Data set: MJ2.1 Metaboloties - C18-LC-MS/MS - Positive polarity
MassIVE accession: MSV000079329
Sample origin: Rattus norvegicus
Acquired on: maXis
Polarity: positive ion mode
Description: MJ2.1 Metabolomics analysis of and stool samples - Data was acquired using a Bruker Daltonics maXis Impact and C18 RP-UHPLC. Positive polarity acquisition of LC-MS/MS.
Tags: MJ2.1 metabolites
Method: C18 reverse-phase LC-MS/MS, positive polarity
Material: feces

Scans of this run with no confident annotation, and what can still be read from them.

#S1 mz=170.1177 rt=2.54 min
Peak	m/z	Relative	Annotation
1	55.0547	389	C4H7+
2	72.0447	777	C3H6NO+ (C6H10O lost)
3	79.0544	395	C6H7+ (C3H9NO2 lost)
4	83.0856	706	C6H11+ (C3H5NO2 lost)
5	88.9526	872
6	89.0710	999
7	97.1012	610	C7H13+ (C2H3NO2 lost)
8	107.0854	657	C8H11+ (CH5NO2 lost)
9	125.0961	802	C8H13O+ (CH3NO lost)
10	170.1170	525	C9H16NO2+ (precursor)
Call: The ion is C9H16NO2+. Confidence 0.98.

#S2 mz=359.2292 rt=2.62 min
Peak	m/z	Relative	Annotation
1	70.0655	68	C4H8N+
2	86.0965	999	C5H12N+
3	132.1019	69	C6H14NO2+
4	141.1028	73	C7H13N2O+
5	183.1132	115	C9H15N2O2+
6	200.1395	259	C9H18N3O2+
7	201.1235	228	C9H17N2O3+
8	228.1344	170	C10H18N3O3+
9	229.1181	114	C10H17N2O4+
10	246.1451	68	C10H20N3O4+
Call: Tentatively Leu-Asn-Ile, CCC(C)C(NC(=O)C(CC(N)=O)NC(=O)C(N)CC(C)C)C(=O)O or a related isomer (C16H30N4O5, [M+H]+). Confidence 0.52.
Structure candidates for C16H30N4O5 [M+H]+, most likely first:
- 0.17 Leu-Asn-Ile, CCC(C)C(NC(=O)C(CC(N)=O)NC(=O)C(N)CC(C)C)C(=O)O
- 0.12 Ile-Asn-Ile, CCC(C)C(N)C(=O)NC(CC(N)=O)C(=O)NC(C(=O)O)C(C)CC
- 0.07 Ile-Asn-Leu, CCC(C)C(N)C(=O)NC(CC(N)=O)C(=O)NC(CC(C)C)C(=O)O
- 0.06 Leu-Asn-Leu, CC(C)CC(N)C(=O)NC(CC(N)=O)C(=O)NC(CC(C)C)C(=O)O
- 0.58 other

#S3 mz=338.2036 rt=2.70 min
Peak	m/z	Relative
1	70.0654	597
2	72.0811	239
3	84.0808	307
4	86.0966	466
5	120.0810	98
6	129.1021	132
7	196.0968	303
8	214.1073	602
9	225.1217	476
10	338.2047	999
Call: Fragments with one fitting formula: 120.0810 C8H10N+, 86.0966 C5H12N+, 84.0808 C5H10N+, 72.0811 C4H10N+, 70.0654 C4H8N+.

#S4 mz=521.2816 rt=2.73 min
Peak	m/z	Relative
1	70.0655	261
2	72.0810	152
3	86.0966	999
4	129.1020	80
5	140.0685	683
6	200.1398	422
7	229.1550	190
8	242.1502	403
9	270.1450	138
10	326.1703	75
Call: Fragments with one fitting formula: 86.0966 C5H12N+, 72.0810 C4H10N+, 70.0655 C4H8N+.

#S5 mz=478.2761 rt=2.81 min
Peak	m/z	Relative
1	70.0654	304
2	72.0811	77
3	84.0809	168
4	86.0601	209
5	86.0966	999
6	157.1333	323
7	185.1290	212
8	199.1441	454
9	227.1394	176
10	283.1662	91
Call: Fragments with one fitting formula: 86.0966 C5H12N+, 86.0601 C4H8NO+, 84.0809 C5H10N+, 72.0811 C4H10N+, 70.0654 C4H8N+. Tentative formulas, best first: C21H40N3O9+, score 0.11.

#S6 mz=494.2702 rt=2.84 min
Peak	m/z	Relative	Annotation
1	70.0655	369	C4H8N+
2	72.0811	395	C4H10N+
3	84.0808	128	C5H10N+
4	86.0965	999	C5H12N+
5	120.0811	239	C8H10N+
6	128.1070	105	C7H14NO+
7	136.0754	110	C8H10NO+
8	173.1287	683	C8H17N2O2+
9	201.1234	361	C9H17N2O3+
10	215.1392	502	C10H19N2O3+
Call: Ion formula probably C21H40N3O10+. Confidence 0.53.

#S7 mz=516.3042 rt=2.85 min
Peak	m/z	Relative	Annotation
1	70.0656	334	C4H8N+
2	72.0810	443	C4H10N+
3	86.0966	999	C5H12N+
4	102.0553	107	C4H8NO2+
5	120.0807	105	C8H10N+
6	129.1024	323	C6H13N2O+
7	143.1180	120	C7H15N2O+
8	157.0975	134	C7H13N2O2+
9	286.1398	273	C12H20N3O5+
10	516.2993	105	C23H42N5O8+ (precursor)
Call: C23H42N5O8+; most likely C23H41N5O8 as [M+H]+. No structure assigned. Confidence 0.87.

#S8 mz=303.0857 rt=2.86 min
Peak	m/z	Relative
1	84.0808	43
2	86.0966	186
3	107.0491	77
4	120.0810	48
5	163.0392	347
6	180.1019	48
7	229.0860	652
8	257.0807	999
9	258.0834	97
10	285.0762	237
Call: Neutral losses: H2O to 285.0762, CH2O2 to 257.0807, C2H2O3 to 229.0860. Fragments with one fitting formula: 107.0491 C7H7O+, 86.0966 C5H12N+. Tentative formulas, best first: C11H16ClN4O4+, score 0.13.

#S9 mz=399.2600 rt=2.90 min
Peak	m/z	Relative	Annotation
1	70.0654	999	C4H8N+
2	72.0811	103	C4H10N+
3	84.0810	42	C5H10N+
4	86.0966	322	C5H12N+
5	101.0598	43	C5H9O2+
6	116.0703	36
7	120.0808	48	C8H10N+
8	143.1177	138	C7H15N2O+
9	147.0652	33
10	229.1548	997	C11H21N2O3+
Call: Tentatively CCC(C)C(NC(=O)C1CCCN1C(=O)C(NC(=O)C(C)N)C(C)C)C(=O)O or a related isomer (C19H34N4O5, [M+H]+). Confidence 0.52.
Structure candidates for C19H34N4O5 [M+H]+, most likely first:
- 0.36 CCC(C)C(NC(=O)C1CCCN1C(=O)C(NC(=O)C(C)N)C(C)C)C(=O)O
- 0.03 CC(C)CC(NC(=O)C1CCCN1C(=O)C(NC(=O)C(C)N)C(C)C)C(=O)O (in silico)
- 0.61 other

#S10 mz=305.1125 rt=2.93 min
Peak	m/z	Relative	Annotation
1	86.0966	101	C5H12N+
2	122.0599	85	C7H8NO+
3	136.0758	63	C8H10NO+
4	138.0913	91	C8H12NO+
5	159.0918	96	C10H11N2+
6	164.0706	338	C9H10NO2+
7	166.0865	146	C9H12NO2+
8	180.1019	999	C10H14NO2+
9	181.1052	67
10	188.0705	148	C11H10NO2+
Call: Tentatively 2-(3-carboxypropanoylamino)-3-indol-3-ylpropanoic acid, O=C(O)CCC(=O)NC(Cc1c[nH]c2ccccc12)C(=O)O (C15H16N2O5, [M+H]+). Confidence 0.52.
Structure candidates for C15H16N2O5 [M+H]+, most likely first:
- 0.52 2-(3-carboxypropanoylamino)-3-indol-3-ylpropanoic acid, O=C(O)CCC(=O)NC(Cc1c[nH]c2ccccc12)C(=O)O
- 0.04 NC(Cc1c[nH]c2ccccc12)C(=O)OC(=O)CCC(=O)O
- 0.44 other

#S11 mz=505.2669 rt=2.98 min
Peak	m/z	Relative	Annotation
1	70.0655	654	C4H8N+
2	72.0811	140	C4H10N+
3	86.0965	999	C5H12N+
4	120.0809	292	C8H10N+
5	129.1025	152	C6H13N2O+
6	215.1396	172	C10H19N2O3+
7	229.1544	399	C11H21N2O3+
8	243.1352	247	C11H19N2O4+
9	263.1422	295	C19H19O+
10	279.1340	124	C14H19N2O4+
Call: C25H37N4O7+; most likely C25H36N4O7 as [M+H]+. No structure assigned. Confidence 0.78.

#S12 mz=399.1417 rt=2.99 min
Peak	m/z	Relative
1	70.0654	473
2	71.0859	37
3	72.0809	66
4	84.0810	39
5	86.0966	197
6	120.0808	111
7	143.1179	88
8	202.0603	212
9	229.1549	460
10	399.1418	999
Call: Fragments with one fitting formula: 143.1179 C7H15N2O+, 120.0808 C8H10N+, 86.0966 C5H12N+, 84.0810 C5H10N+, 72.0809 C4H10N+, 71.0859 C5H11+, 70.0654 C4H8N+.

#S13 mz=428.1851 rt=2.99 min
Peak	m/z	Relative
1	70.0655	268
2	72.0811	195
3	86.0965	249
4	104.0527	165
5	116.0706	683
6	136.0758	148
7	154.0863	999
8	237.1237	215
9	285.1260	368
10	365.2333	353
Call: Fragments with one fitting formula: 154.0863 C8H12NO2+, 136.0758 C8H10NO+, 116.0706 C5H10NO2+, 86.0965 C5H12N+, 72.0811 C4H10N+, 70.0655 C4H8N+. Tentative formulas, best first: C19H30N3O6S+, score 0.46.

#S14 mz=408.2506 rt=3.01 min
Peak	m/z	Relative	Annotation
1	70.0655	85	C4H8N+
2	86.0965	999	C5H12N+
3	120.0808	108	C8H10N+
4	128.1070	543	C7H14NO+
5	136.0758	713	C8H10NO+
6	168.1016	144	C9H14NO2+
7	249.1598	415	C14H21N2O2+
8	283.1282	137	C13H19N2O5+
9	287.1976	188	C14H27N2O4+
10	323.1965	84	C17H27N2O4+ (C4H7NO lost)
Call: Tentatively Tyr-Leu-Ile, CCC(C)C(NC(=O)C(CC(C)C)NC(=O)C(N)Cc1ccc(O)cc1)C(=O)O or a related isomer (C21H33N3O5, [M+H]+). Confidence 0.51.

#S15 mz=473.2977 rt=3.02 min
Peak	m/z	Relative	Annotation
1	70.0655	186	C4H8N+
2	72.0811	430	C4H10N+
3	86.0966	999	C5H12N+
4	185.1652	89	C10H21N2O+
5	197.1287	116	C10H17N2O2+
6	201.1238	181	C9H17N2O3+
7	215.1400	148	C10H19N2O3+
8	229.1182	259	C10H17N2O4+
9	243.1340	217	C11H19N2O4+
10	245.1860	132	C12H25N2O3+
Call: Ion formula probably C22H41N4O7+. Confidence 0.76.
